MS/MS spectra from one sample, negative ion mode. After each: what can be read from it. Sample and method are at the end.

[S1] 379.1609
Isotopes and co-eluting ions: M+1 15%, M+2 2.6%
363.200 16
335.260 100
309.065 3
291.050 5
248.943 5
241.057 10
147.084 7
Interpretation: Ion formula C16H27O10-; adduct and structure open. This scan alone may not settle the call. Some main peaks are unassigned, so the spectrum may be mixed. It comes off at 1820 s. CE 35.

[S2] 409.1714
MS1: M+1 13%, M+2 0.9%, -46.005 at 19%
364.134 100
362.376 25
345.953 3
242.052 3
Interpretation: Best ion formula, uncertain: C17H29O11-. This scan alone may not settle the call. Some main peaks are unassigned, so the spectrum may be mixed. It comes off at 1823 s. CE 35.

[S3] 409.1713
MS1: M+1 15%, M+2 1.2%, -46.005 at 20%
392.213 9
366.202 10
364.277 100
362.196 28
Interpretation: Best ion formula, uncertain: C17H29O11-. This scan alone may not settle the call. Some main peaks are unassigned, so the spectrum may be mixed. It comes off at 1824 s. CE 35.

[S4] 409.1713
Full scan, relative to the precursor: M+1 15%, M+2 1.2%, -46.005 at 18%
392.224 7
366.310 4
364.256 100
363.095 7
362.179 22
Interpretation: Best ion formula, uncertain: C17H29O11-. This scan alone may not settle the call. Some main peaks are unassigned, so the spectrum may be mixed. It comes off at 1827 s. CE 35.

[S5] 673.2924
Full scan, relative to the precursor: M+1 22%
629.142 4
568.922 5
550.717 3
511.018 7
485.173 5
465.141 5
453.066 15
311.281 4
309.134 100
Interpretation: Ranked ion formulas (unconfirmed): C29H45N4O14- (55% of fragment height). It comes off at 1842 s. CE 35.

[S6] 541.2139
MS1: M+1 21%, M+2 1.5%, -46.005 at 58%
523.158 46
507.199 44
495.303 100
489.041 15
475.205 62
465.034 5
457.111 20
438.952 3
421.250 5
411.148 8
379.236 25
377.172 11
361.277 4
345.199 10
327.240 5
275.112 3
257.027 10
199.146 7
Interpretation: Best ion formula, uncertain: C22H37O15-. This scan alone may not settle the call. Some main peaks are unassigned, so the spectrum may be mixed. It comes off at 1847 s. CE 35.

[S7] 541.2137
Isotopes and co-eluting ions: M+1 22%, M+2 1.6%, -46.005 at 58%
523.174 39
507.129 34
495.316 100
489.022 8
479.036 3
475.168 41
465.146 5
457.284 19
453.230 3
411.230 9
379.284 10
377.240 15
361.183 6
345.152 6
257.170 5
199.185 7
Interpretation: Best ion formula, uncertain: C22H37O15-. This scan alone may not settle the call. Some main peaks are unassigned, so the spectrum may be mixed. It comes off at 1848 s. CE 35.

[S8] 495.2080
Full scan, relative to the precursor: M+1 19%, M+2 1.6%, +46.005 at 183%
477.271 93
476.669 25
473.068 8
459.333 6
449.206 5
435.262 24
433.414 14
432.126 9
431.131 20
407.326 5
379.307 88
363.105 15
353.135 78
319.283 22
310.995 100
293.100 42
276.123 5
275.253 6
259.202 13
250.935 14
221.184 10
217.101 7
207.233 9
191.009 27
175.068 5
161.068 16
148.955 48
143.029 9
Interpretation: Best ion formula, uncertain: C21H35O13-. This ion alone may not settle the call. Some main peaks are unassigned, so the spectrum may be mixed. It comes off at 1853 s. CE 35.

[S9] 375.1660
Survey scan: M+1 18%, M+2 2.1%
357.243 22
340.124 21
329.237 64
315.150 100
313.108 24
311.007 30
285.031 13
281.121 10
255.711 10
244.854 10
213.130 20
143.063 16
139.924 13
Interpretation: Best ion formula, uncertain: C17H27O9-. This scan alone may not settle the call. Some main peaks are unassigned, so the spectrum may be mixed. It comes off at 1863 s. CE 35.

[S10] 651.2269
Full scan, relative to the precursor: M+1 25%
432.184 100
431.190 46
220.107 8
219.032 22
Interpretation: Ranked ion formulas (unconfirmed): C25H40N4O14P- (95% of fragment height). It comes off at 1864 s. CE 35.

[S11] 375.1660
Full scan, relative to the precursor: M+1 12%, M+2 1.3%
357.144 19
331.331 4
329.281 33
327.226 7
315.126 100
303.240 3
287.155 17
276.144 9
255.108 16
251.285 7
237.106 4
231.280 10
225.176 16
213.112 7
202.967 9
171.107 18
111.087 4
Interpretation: Best ion formula, uncertain: C17H27O9-. This scan alone may not settle the call. Some main peaks are unassigned, so the spectrum may be mixed. It comes off at 1865 s. CE 35.

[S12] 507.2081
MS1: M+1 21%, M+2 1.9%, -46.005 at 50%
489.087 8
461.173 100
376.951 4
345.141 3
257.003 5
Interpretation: Best ion formula, uncertain: C22H35O13-. This scan alone may not settle the call. Some main peaks are unassigned, so the spectrum may be mixed. It comes off at 1872 s. CE 35.

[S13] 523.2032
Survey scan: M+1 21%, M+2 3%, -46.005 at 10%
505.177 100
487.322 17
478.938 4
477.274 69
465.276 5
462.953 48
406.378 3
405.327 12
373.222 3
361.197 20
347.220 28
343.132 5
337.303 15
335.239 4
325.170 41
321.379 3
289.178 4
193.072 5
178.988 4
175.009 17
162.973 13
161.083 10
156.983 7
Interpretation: Best ion formula, uncertain: C22H35O14-. This scan alone may not settle the call. Some main peaks are unassigned, so the spectrum may be mixed. It comes off at 1873 s. CE 35.

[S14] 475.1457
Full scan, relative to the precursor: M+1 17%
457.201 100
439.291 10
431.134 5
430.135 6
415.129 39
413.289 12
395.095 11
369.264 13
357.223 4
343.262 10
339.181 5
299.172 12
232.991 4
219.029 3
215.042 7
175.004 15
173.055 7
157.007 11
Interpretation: Best ion formula, uncertain: C20H27O13-. Some main peaks are unassigned, so the spectrum may be mixed. It comes off at 1874 s. CE 35.

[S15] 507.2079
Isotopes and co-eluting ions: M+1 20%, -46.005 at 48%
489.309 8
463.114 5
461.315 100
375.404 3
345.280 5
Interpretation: Best ion formula, uncertain: C22H35O13-. This scan alone may not settle the call. Some main peaks are unassigned, so the spectrum may be mixed. It comes off at 1875 s. CE 35.

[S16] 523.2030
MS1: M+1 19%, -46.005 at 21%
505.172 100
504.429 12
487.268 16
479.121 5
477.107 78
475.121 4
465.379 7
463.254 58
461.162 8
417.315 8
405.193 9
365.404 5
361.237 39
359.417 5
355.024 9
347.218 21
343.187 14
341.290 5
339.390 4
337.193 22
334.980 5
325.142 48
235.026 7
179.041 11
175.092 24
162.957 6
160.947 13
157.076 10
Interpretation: Best ion formula, uncertain: C22H35O14-. This scan alone may not settle the call. Some main peaks are unassigned, so the spectrum may be mixed. It comes off at 1884 s. CE 35.

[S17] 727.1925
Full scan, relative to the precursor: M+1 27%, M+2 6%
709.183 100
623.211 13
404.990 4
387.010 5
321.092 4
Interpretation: Ranked ion formulas (unconfirmed): C22H40N4O21P- (90% of fragment height). Losses from the precursor: H2O to 709.183. It comes off at 1888 s. CE 35.

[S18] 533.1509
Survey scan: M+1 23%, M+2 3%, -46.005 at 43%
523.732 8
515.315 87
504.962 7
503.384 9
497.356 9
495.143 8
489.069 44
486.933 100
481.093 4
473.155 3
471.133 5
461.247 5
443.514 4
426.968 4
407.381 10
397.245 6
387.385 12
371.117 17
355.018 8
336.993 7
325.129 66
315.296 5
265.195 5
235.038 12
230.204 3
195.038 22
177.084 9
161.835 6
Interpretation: Best ion formula, uncertain: C22H29O15-. This scan alone may not settle the call. Some main peaks are unassigned, so the spectrum may be mixed. It comes off at 1890 s. CE 35.

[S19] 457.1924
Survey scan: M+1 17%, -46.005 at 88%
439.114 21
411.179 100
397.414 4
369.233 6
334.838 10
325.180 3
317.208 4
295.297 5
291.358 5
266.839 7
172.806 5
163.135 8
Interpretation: Best ion formula, uncertain: C18H33O13-. This ion alone may not settle the call. Some main peaks are unassigned, so the spectrum may be mixed. It comes off at 1892 s. CE 35.

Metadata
Listed for the study as a whole: Petroselinum crispum, blank sample
Acquired on: LTQ-FT (Thermo Fisher Scientific)
Run details: treatment: greenhouse grown, 15N labeled; tissue: shoot; organism: Petroselinum crispum
Project: LC-MS analysis of parsley
Repository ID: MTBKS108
